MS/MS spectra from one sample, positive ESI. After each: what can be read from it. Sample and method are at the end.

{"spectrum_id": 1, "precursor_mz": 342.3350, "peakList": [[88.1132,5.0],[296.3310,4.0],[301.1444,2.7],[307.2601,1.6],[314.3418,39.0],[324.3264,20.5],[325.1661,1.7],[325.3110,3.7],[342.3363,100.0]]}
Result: Ion formula probably C21H44NO2+. This scan alone may not settle the call. (p = 0.77). Observed at 3.8 min.

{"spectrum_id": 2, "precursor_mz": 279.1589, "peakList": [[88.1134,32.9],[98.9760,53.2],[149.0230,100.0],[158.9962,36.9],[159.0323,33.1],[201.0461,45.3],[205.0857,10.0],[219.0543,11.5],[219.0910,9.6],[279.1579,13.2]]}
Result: Ion formula probably C16H23O4+. Possibly formed in the source. Observed at 3.9 min.

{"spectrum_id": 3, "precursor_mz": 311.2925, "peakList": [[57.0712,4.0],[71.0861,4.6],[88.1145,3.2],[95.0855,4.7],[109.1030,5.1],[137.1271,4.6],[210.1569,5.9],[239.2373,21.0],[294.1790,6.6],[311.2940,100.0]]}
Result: The ion is C20H39O2+. This scan alone may not settle the call. Observed at 3.9 min.

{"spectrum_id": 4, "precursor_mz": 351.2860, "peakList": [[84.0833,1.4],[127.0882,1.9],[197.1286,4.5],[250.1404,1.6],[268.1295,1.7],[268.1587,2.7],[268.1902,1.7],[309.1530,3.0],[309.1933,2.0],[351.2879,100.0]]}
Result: Ion formula probably C20H40NaO3+. This ion alone may not settle the call. Observed at 3.9 min.

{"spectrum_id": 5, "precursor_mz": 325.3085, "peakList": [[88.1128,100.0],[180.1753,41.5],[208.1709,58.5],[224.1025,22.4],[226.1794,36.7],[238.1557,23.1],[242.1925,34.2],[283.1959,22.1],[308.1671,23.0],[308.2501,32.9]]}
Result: Small ions: 88.1128 C5H14N+. Observed at 4.0 min.

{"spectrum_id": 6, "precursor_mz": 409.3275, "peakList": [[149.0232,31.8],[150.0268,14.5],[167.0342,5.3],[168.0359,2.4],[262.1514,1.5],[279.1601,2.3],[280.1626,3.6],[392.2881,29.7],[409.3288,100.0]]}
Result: Ion formula probably C23H46NaO4+. This ion alone may not settle the call. Observed at 4.0 min.

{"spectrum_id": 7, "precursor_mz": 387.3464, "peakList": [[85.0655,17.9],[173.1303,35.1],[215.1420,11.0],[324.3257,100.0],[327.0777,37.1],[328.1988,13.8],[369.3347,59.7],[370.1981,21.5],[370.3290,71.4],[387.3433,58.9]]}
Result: Small ions: 85.0655 C5H9O+. Observed at 4.0 min.

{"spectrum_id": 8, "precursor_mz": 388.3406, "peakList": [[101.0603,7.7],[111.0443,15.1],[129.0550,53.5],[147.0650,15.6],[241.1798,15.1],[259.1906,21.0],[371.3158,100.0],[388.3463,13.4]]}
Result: Assigned ions: 371.3158 C22H43O4+, 259.1906 C14H27O4+, 147.0650 C6H11O4+, 129.0550 C6H9O3+, 111.0443 C6H7O2+, 101.0603 C5H9O2+. [M+NH4]+ of C22H42O4, probably Di(2-ethylhexyl) adipate, CCCCC(CC)COC(=O)CCCCC(=O)OCC(CC)CCCC. Class: Fatty Acyls. (p = 0.85). Observed at 4.2 min.
Ranked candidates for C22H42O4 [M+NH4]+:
- Di(2-ethylhexyl) adipate, CCCCC(CC)COC(=O)CCCCC(=O)OCC(CC)CCCC (0.85)
- Dioctyl adipate, CCCCCCCCOC(=O)CCCCC(=O)OCCCCCCCC (0.07)
- something else (0.08)

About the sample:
Source: Homo sapiens
This injection: clinical group: healthy control; treatment: rest; material: plasma; method: reversed-phase LC-MS, positive mode, QTOF
Study: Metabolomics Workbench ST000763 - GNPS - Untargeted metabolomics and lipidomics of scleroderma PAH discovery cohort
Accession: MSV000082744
